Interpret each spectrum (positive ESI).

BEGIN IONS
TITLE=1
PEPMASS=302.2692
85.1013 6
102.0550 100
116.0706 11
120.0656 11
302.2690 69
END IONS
Tentatively CCCCCCCCCCCCCNC(C(=O)O)C(C)O or a related isomer (C17H35NO3, [M+H]+). (p = 0.62). Retention 543 s.
Ranked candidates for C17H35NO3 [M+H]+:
CCCCCCCCCCCCCNC(C(=O)O)C(C)O (0.62)
something else (0.38)

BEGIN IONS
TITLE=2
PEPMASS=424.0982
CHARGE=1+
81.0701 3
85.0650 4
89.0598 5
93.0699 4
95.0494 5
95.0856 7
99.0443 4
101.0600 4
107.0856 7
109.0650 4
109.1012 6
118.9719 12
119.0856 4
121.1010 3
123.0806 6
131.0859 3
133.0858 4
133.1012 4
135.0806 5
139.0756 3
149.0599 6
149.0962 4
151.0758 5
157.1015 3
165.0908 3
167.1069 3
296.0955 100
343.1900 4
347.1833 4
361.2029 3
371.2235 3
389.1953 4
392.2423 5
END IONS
Small ions: 151.0758 C9H11O2+, 123.0806 C8H11O+, 109.1012 C8H13+, 107.0856 C8H11+, 95.0856 C7H11+, 89.0598 C4H9O2+. Candidate ion formulas, none certain: C20H23ClNO5S+, score 0.14. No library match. Retention 526 s.

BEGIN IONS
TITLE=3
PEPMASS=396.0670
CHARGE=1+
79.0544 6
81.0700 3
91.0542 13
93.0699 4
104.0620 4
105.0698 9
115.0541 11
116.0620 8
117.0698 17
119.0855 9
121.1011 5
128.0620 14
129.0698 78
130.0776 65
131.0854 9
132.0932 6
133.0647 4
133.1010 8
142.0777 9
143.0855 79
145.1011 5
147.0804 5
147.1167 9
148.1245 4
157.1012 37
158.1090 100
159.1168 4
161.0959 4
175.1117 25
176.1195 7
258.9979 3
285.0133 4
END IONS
Small ions: 157.1012 C12H13+, 143.0855 C11H11+, 131.0854 C10H11+, 129.0698 C10H9+, 119.0855 C9H11+, 117.0698 C9H9+, 115.0541 C9H7+, 91.0542 C7H7+. Candidate ion formulas, none certain: C18H19ClNO5S+, score 0.14; C11H20NNaO11P+, score 0.09. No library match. Retention 520 s.

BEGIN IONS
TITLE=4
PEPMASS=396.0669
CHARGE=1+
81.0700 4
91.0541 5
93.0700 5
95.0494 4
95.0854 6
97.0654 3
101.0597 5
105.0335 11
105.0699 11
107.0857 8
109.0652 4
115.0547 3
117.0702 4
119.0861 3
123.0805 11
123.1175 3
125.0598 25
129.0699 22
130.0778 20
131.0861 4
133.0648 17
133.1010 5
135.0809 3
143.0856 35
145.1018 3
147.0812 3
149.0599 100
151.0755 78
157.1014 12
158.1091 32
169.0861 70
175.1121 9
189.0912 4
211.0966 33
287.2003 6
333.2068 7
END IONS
Small ions: 169.0861 C9H13O3+, 157.1014 C12H13+, 151.0755 C9H11O2+, 143.0856 C11H11+, 129.0699 C10H9+, 125.0598 C7H9O2+, 123.0805 C8H11O+, 105.0699 C8H9+. Candidate ion formulas, none certain: C18H19ClNO5S+, score 0.21; C11H20NNaO11P+, score 0.14. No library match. Retention 532 s.

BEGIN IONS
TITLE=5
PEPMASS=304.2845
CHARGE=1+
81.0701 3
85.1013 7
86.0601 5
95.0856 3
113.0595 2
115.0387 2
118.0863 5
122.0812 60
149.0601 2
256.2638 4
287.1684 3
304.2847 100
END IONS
Ion C17H38NO3+, likely [M+H]+ of C17H37NO3; structure open. (p = 0.79). Retention 546 s.
Ranked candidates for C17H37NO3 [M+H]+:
N,N-bis(2-hydroxyethyl)tridecan-1-amine oxide, CCCCCCCCCCCCC[N+]([O-])(CCO)CCO (0.46)
something else (0.54)

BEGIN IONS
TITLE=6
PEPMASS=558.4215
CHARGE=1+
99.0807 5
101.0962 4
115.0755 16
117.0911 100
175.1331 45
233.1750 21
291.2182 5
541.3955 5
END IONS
Tentatively PPG (9), CC(O)COC(C)COC(C)COC(C)COC(C)COC(C)COC(C)COC(C)COC(C)CO (C27H56O10, [M+NH4]+). (p = 0.67). Retention 518 s.
Ranked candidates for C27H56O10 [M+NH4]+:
PPG (9), CC(O)COC(C)COC(C)COC(C)COC(C)COC(C)COC(C)COC(C)COC(C)CO (0.67)
something else (0.33)

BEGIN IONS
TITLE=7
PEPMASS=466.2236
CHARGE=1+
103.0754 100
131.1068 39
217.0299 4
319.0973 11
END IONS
Small ions: 131.1068 C7H15O2+, 103.0754 C5H11O2+. Candidate ion formulas, none certain: C27H32NO6+, score 0.16; C22H37NNaO6S+, score 0.09. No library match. Retention 541 s.

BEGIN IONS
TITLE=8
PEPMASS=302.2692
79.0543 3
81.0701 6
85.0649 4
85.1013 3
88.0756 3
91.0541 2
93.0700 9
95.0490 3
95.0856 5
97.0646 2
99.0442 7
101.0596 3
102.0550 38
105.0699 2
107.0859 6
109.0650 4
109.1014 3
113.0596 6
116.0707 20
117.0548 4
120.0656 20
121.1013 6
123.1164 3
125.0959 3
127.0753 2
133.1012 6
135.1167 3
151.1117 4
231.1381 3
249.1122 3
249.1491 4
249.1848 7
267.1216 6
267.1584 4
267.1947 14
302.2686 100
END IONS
Tentatively CCCCCCCCCCCCCNC(C(=O)O)C(C)O or a related isomer (C17H35NO3, [M+H]+). (p = 0.69). Retention 555 s.
Ranked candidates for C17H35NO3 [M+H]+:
CCCCCCCCCCCCCNC(C(=O)O)C(C)O (0.35)
something else (0.65)

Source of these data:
Source given for the study: environmental samples
Mass spectrometer: Q Exactive
Study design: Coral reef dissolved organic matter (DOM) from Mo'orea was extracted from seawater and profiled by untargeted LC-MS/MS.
Material: seawater DOM (PPL extract)
Setting: coral reef, Mo'orea
Method: Q Exactive LC-MS/MS, PPL extract
Study: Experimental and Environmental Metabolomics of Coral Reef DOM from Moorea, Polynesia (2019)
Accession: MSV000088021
